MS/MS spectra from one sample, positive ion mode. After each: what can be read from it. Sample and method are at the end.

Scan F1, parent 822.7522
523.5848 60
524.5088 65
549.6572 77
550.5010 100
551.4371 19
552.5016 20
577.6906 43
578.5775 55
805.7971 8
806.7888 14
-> Ion formula probably C51H100NO6+. It comes off at 1648 s.

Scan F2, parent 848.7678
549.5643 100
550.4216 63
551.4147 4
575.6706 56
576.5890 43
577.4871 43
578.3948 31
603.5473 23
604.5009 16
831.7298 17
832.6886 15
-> Ion formula probably C53H102NO6+. It comes off at 1647 s.

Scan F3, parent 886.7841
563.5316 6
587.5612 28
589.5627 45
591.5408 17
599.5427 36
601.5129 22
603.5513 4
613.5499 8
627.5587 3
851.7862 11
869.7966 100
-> The ion is C56H104NO6+. This scan alone may not settle the call. Much of the strong signal is not assigned to this ion. It comes off at 1648 s.

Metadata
Organism or sample type: Homo sapiens
Study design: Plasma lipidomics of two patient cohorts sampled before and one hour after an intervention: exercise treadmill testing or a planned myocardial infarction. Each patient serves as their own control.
Method: LC-MS positive mode, Orbitrap Velos, CSH column
Material: plasma
Extract: modified Folch chloroform/methanol
Data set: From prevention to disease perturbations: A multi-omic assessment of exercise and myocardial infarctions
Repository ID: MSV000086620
